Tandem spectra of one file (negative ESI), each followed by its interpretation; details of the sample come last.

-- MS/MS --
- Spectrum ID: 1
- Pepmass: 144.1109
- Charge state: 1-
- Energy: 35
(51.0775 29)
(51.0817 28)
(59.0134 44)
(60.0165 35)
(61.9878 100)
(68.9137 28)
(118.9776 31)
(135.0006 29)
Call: Ion formula C8H15O2-; adduct and structure open. What was isolated is the M+1 isotope of that ion. Retention 575 s.

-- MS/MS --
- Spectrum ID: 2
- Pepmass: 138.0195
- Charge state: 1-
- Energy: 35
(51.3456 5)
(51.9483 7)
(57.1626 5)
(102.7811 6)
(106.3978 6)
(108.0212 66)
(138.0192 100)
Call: Ion formula C6H4NO3-; adduct and structure open. A better scan would help confirm this. Retention 576 s.

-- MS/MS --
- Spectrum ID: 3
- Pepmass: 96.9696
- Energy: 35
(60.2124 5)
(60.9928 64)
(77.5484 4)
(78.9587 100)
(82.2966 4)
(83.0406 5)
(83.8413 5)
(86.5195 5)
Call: Likely formula CH3ClO3 ([M-H]-, ion CH2ClO3-). A better scan would help confirm this. Retention 577 s.
Ranked candidates: chloromethanetriol, OC(O)(O)Cl as [M-H]- 0.28; Carbonic acid, O=C(O)O as [M+Cl]- 0.05; something else 0.67
Fragment ions: m/z 60.9928 CHO3-; m/z 78.9587 CClO2-

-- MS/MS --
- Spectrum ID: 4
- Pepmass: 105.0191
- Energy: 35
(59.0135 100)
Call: Best ion formula, uncertain: C3H5O4-. Retention 575 s.
Fragment ions: m/z 59.0135 C2H3O2-

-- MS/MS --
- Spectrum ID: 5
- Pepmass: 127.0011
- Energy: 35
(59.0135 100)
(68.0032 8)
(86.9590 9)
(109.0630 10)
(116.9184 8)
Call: Best ion formula, uncertain: C3H4NaO4-. This ion alone may not settle the call. Retention 578 s.
Fragment ions: m/z 59.0135 C2H3O2-

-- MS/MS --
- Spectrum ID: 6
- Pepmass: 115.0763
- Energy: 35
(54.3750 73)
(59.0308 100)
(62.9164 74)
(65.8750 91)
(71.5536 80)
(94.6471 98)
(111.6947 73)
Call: Best ion formula, uncertain: C6H11O2-. A better scan would help confirm this. Some main peaks are unassigned, so the spectrum may be mixed. The spectrum may be mixed. Retention 575 s.

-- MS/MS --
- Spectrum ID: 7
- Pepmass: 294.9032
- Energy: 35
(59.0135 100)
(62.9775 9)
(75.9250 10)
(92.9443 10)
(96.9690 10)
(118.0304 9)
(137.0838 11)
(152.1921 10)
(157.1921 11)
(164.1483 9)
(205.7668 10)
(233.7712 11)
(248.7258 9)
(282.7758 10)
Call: Probably not a sample metabolite as such: salt cluster ion, C4H6O8ClK2-. A better scan would help confirm this. Retention 578 s.

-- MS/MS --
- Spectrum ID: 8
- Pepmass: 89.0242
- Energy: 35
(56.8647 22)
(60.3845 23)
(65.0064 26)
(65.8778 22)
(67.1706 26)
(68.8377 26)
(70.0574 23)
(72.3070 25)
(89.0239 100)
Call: Best ion formula, uncertain: C3H5O3-. A better scan would help confirm this. Some main peaks are unassigned, so the spectrum may be mixed. Retention 576 s.

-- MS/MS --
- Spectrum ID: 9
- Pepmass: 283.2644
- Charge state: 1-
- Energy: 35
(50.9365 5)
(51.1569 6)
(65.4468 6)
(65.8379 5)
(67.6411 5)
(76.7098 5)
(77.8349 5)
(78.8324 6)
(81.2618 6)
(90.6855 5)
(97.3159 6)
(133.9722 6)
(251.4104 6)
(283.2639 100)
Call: Best ion formula, uncertain: C18H35O2-. A better scan would help confirm this. Retention 578 s.

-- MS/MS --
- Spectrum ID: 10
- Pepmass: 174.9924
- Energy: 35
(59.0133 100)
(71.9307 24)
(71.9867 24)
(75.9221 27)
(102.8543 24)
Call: Reads as inorganic or metal-containing ion. Retention 577 s.

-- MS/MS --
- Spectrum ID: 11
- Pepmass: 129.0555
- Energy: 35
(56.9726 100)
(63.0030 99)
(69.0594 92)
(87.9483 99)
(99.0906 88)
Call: Best ion formula, uncertain: C6H9O3-. A better scan would help confirm this. Some main peaks are unassigned, so the spectrum may be mixed. Retention 579 s.

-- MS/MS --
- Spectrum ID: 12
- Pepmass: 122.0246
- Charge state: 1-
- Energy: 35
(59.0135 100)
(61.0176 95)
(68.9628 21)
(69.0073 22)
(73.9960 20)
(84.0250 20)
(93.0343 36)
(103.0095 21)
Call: Ion formula C6H4NO2-; adduct and structure open. A better scan would help confirm this. Retention 580 s.

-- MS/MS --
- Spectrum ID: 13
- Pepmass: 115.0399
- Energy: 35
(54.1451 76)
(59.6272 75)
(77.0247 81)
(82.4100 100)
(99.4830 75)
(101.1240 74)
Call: Ion formula C5H7O3-; adduct and structure open. A better scan would help confirm this. Some main peaks are unassigned, so the spectrum may be mixed. The spectrum may be mixed. Retention 577 s.

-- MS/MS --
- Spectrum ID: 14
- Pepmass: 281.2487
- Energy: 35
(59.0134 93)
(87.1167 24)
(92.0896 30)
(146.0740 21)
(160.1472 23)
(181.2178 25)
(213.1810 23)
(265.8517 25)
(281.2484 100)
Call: Best ion formula, uncertain: C18H33O2-. Retention 577 s.
Ranked candidates for C18H34O2 [M-H]-: 11E-Hexadecenyl acetate, CCCCC=CCCCCCCCCCCOC(C)=O 0.08; 7-Hexadecenyl acetate, CCCCCCCCC=CCCCCCCOC(C)=O 0.05; something else 0.87
Fragment ions: m/z 59.0134 C2H3O2-; m/z 87.1167 C6H15-; m/z 281.2484 precursor

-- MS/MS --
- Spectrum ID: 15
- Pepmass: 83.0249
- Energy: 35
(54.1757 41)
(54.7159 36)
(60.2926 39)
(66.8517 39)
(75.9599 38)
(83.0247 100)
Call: Best ion formula, uncertain: C3H3N2O-. A better scan would help confirm this. Some main peaks are unassigned, so the spectrum may be mixed. Retention 579 s.

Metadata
Organism: Vibrio cholerae
MS platform: Thermo Fusion Orbitrap
Strain: N16961 background
Material: bacterial cells
Method: hilic neg
Run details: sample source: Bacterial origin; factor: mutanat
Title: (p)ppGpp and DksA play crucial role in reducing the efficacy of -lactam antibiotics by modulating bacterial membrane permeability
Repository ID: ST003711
